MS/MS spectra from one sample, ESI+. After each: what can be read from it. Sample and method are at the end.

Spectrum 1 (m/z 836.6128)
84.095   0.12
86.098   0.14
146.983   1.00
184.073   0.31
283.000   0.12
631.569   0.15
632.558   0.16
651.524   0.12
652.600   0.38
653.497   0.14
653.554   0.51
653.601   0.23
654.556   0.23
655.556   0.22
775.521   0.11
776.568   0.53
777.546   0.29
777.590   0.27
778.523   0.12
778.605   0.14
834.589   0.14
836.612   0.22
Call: Likely formula C46H88NO8P ([M+Na]+, ion C46H88NNaO8P+). Likely class: Glycerophospholipids. RT = 372 s.
Peak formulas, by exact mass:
836.612 C46H88NNaO8P+ (precursor)
778.605 C44H86NNaO6P+
777.546 C43H79NaO8P+
653.554 C43H73O4+
86.098 C5H12N+

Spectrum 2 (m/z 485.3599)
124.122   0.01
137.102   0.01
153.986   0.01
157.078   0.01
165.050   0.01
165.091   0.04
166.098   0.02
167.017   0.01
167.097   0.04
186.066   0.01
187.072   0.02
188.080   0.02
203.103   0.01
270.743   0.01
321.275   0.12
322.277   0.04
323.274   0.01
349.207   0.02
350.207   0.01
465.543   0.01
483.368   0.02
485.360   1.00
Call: Best ion formula, uncertain: C29H50NaO4+. Another ion of the same compound would help confirm this. RT = 332 s.
Peak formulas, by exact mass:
485.360 C29H50NaO4+ (precursor)
321.275 C19H38NaO2+
203.103 C11H16NaO2+
187.072 C10H12NaO2+
165.091 C10H13O2+

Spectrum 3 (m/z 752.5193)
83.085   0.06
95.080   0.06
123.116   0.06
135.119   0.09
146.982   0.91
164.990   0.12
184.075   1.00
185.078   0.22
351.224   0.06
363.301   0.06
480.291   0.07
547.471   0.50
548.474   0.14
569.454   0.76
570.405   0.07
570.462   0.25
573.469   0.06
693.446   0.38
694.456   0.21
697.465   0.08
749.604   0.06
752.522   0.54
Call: Best ion formula, uncertain: C42H75NO8P+. RT = 363 s.
Peak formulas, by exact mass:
752.522 C42H75NO8P+ (precursor)
693.446 C39H66O8P+
570.462 C33H65NO4P+
547.471 C35H63O4+
480.291 C26H43NO5P+
363.301 C20H44O3P+
123.116 C9H15+
83.085 C6H11+

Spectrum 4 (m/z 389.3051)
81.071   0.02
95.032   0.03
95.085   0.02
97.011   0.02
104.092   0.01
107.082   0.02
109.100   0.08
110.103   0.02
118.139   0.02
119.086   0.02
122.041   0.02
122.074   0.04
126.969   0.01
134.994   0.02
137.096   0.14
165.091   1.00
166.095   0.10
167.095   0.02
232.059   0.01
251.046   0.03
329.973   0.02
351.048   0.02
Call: Likely formula C25H40O3 ([M+H]+, ion C25H41O3+). RT = 340 s.
Candidates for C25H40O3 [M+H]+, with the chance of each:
CC(=O)C(C)CCCC(C)CCCC1(C)CCc2c(C)c(O)c(C)c(C)c2O1 (0.44)
CCCCCCCCCCC1(C)CCc2c(C)c(OC(C)=O)c(C)c(C)c2O1 (0.04)
none of these (0.52)
Peak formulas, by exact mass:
165.091 C10H13O2+
137.096 C9H13O+
109.100 C8H13+

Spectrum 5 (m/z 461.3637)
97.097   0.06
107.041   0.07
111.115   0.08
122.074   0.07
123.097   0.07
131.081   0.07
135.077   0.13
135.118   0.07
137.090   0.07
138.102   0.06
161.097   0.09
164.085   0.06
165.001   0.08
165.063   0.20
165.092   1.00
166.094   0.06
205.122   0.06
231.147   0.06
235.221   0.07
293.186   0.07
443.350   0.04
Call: Best ion formula, uncertain: C29H49O4+. Likely class: Prenol lipids. RT = 380 s.
Candidates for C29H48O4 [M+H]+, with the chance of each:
13'-carboxy-alpha-tocopherol, Cc1c(C)c2c(c(C)c1O)CCC(C)(CCCC(C)CCCC(C)CCCC(C)C(=O)O)O2 (0.30)
none of these (0.70)
Peak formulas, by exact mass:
443.350 C29H47O3+
205.122 C13H17O2+
165.092 C10H13O2+
161.097 C11H13O+

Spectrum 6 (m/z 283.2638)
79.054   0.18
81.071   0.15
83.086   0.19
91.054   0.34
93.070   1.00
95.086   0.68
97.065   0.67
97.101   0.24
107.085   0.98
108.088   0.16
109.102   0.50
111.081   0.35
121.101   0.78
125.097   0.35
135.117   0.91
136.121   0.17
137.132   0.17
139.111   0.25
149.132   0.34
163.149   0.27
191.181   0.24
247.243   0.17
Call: Likely formula C18H34O2 ([M+H]+, ion C18H35O2+). Likely class: Fatty Acyls. RT = 266 s.
Peak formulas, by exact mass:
247.243 C18H31+
149.132 C11H17+
139.111 C9H15O+
137.132 C10H17+
135.117 C10H15+
125.097 C8H13O+
121.101 C9H13+
111.081 C7H11O+
109.102 C8H13+
107.085 C8H11+
97.101 C7H13+
97.065 C6H9O+
95.086 C7H11+
93.070 C7H9+
91.054 C7H7+
83.086 C6H11+
81.071 C6H9+
79.054 C6H7+

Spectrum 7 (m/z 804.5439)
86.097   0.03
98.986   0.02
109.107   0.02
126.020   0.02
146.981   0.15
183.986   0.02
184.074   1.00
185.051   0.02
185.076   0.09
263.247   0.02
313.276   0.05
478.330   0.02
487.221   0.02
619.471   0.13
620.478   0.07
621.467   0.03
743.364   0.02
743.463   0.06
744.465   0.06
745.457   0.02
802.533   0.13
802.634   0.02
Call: Best ion formula, uncertain: C44H80NNaO8P+. This spectrum alone may not be enough to confirm it. RT = 379 s.
Peak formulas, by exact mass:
146.981 C2H5NaO4P+

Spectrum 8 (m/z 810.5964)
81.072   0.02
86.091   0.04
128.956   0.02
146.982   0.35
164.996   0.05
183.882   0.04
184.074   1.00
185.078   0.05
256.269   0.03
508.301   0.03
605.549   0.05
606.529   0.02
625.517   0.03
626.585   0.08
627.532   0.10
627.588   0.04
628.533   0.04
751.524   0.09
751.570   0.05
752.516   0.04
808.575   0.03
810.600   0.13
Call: Likely the lipid PC 38:4 (C46H84NO8P, [M+H]+). RT = 306 s.
Peak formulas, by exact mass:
810.600 C46H85NO8P+ (precursor)
751.570 C44H80O7P+
751.524 C43H76O8P+
626.585 C42H76NO2+
605.549 C39H73O4+
184.074 C5H15NO4P+

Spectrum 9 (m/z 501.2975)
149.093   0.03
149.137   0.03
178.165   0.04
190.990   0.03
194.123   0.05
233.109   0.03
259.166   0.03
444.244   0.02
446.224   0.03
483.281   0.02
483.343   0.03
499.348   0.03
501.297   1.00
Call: Best ion formula, uncertain: C31H42NaO4+. Another ion of the same compound would help confirm this. RT = 329 s

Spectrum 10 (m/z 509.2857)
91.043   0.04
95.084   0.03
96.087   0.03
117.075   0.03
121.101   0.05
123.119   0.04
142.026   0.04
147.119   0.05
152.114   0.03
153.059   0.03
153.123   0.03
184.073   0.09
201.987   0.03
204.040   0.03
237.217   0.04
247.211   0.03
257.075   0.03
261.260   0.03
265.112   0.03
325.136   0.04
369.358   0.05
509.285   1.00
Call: Small ions: 121.101 C9H13+. Formula: undetermined. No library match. RT = 322 s

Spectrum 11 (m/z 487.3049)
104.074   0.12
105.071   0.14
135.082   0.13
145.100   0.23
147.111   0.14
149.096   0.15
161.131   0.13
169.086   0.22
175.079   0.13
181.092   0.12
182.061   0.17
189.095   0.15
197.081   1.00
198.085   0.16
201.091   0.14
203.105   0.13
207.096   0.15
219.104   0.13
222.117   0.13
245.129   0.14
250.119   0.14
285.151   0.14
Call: The ion is C29H43O6+. This scan alone may not settle the call. RT = 324 s.
Peak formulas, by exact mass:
285.151 C18H21O3+
219.104 C13H15O3+
201.091 C13H13O2+
197.081 C10H13O4+
169.086 C9H13O3+
149.096 C10H13O+
145.100 C11H13+
105.071 C8H9+

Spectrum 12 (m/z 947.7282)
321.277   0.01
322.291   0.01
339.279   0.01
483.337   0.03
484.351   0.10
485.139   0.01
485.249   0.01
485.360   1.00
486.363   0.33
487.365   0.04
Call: Best ion formula, uncertain: C58H100NaO8+. Another ion of the same compound would help confirm this. RT = 333 s

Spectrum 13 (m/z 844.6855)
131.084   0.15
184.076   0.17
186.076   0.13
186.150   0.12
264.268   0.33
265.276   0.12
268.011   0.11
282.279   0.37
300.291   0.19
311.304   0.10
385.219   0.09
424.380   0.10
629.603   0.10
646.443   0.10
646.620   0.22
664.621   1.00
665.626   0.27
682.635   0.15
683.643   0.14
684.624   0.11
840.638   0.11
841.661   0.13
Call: Likely formula C48H93NO10 ([M+H]+, ion C48H94NO10+). RT = 313 s.
Peak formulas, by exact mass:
684.624 C45H82NO3+
682.635 C42H84NO5+
664.621 C42H82NO4+
424.380 C26H50NO3+
300.291 C18H38NO2+
282.279 C18H36NO+
264.268 C18H34N+
186.150 C10H20NO2+
186.076 C8H12NO4+
184.076 C12H10NO+

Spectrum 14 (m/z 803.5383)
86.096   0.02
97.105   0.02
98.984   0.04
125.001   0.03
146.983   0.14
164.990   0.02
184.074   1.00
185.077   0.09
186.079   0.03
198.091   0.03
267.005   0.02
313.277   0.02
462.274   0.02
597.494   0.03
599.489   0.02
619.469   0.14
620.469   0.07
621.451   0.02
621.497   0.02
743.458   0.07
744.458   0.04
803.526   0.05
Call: Likely the lipid PC 38:8 (C46H76NO8P, [M+H]+). The selected precursor is its M+1 isotope peak. RT = 384 s

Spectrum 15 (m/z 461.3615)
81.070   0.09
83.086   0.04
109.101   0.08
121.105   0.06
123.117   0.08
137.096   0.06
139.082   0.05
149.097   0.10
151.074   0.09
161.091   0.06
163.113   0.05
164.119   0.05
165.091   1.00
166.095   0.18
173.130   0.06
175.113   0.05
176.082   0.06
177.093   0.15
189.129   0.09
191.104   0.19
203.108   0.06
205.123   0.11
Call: Likely formula C29H48O4 ([M+H]+, ion C29H49O4+). Likely class: Prenol lipids. RT = 276 s.
Candidates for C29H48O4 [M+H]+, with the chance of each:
13'-carboxy-alpha-tocopherol, Cc1c(C)c2c(c(C)c1O)CCC(C)(CCCC(C)CCCC(C)CCCC(C)C(=O)O)O2 (0.40)
none of these (0.60)
Peak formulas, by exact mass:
205.123 C13H17O2+
203.108 C13H15O2+
189.129 C13H17O+
177.093 C11H13O2+
165.091 C10H13O2+
163.113 C11H15O+
149.097 C10H13O+
137.096 C9H13O+
123.117 C9H15+
109.101 C8H13+
83.086 C6H11+
81.070 C6H9+

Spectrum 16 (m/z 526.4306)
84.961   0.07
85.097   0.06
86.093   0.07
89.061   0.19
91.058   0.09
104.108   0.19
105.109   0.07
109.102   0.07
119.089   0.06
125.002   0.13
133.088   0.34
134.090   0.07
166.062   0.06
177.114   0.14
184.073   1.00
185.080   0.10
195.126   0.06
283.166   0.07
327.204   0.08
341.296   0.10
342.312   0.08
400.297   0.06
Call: Small ions: 109.102 C8H13+, 104.108 C5H14NO+, 89.061 C4H9O2+. Possible markers: 104.108 (choline), 89.061 (polyethylene glycol unit). Formula: undetermined. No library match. RT = 292 s

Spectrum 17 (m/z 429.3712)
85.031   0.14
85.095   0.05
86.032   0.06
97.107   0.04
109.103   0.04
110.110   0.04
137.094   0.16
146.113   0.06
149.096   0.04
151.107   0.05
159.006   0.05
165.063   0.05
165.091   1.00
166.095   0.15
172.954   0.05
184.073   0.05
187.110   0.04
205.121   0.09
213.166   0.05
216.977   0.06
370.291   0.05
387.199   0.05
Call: The ion is C29H49O2+. This scan alone may not settle the call. RT = 279 s.
Peak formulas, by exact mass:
205.121 C13H17O2+
187.110 C13H15O+
165.091 C10H13O2+
149.096 C10H13O+

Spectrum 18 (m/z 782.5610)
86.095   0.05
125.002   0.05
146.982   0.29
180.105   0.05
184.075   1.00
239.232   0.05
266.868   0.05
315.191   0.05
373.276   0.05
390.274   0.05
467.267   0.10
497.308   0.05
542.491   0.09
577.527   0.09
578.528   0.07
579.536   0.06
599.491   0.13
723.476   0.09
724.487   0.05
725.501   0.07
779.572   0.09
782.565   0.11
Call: Best ion formula, uncertain: C42H82NNaO8P+. Likely class: Glycerophospholipids. This scan alone may not settle the call. RT = 305 s.
Peak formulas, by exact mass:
782.565 C42H82NNaO8P+ (precursor)
724.487 C38H72NNaO8P+
390.274 C18H42NNaO4P+
146.982 C2H5NaO4P+
86.095 C5H12N+

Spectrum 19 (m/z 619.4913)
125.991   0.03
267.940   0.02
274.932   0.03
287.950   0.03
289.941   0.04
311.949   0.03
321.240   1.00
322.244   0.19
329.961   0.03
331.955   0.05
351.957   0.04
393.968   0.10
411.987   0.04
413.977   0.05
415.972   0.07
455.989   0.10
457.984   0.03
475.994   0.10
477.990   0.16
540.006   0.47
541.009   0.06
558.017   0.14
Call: The ion is C36H68NaO6+. Some main peaks are unassigned, so the spectrum may be mixed. RT = 281 s

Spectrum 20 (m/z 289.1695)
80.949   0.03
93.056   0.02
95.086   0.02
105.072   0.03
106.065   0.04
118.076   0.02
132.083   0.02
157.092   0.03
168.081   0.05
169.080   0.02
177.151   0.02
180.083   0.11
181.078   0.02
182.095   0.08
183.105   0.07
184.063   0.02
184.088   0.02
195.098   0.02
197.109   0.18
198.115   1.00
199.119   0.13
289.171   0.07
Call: [M+H]+ of C20H20N2; best candidate, uncertain: DTPD, Cc1ccccc1Nc1ccc(Nc2ccccc2C)cc1. Likely class: Benzene and substituted derivatives. RT = 270 s.
Candidates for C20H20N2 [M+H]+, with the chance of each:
DTPD, Cc1ccccc1Nc1ccc(Nc2ccccc2C)cc1 (0.66)
1-N,4-N-bis(4-methylphenyl)benzene-1,4-diamine, Cc1ccc(Nc2ccc(Nc3ccc(C)cc3)cc2)cc1 (0.08)
1-N,4-N-bis(3-methylphenyl)benzene-1,4-diamine, Cc1cccc(Nc2ccc(Nc3cccc(C)c3)cc2)c1 (0.03)
none of these (0.23)
Peak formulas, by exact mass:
197.109 C13H13N2+
182.095 C13H12N+
168.081 C12H10N+
106.065 C7H8N+

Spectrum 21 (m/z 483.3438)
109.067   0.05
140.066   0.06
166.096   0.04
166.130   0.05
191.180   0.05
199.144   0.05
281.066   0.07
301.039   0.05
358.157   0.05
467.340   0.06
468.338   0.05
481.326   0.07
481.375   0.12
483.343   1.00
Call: Best ion formula, uncertain: C29H48NaO4+. Another ion of the same compound would help confirm this. RT = 371 s

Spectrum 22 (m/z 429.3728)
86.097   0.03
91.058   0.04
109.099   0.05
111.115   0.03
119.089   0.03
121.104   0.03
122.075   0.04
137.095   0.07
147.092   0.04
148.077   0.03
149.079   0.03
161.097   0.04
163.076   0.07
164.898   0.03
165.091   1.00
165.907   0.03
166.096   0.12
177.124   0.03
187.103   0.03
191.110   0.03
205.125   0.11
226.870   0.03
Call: The ion is C29H49O2+. This scan alone may not settle the call. RT = 393 s.
Peak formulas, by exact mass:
165.091 C10H13O2+
163.076 C10H11O2+
137.095 C9H13O+

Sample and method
Species: Mus musculus
MS platform: impact
Material: feces
Genotype: ApoE knockout
Title: ApoE-Knockout Mice Hypoxia Antibiotics
Tags: Fecal, Mouse, Hypoxia
Accession: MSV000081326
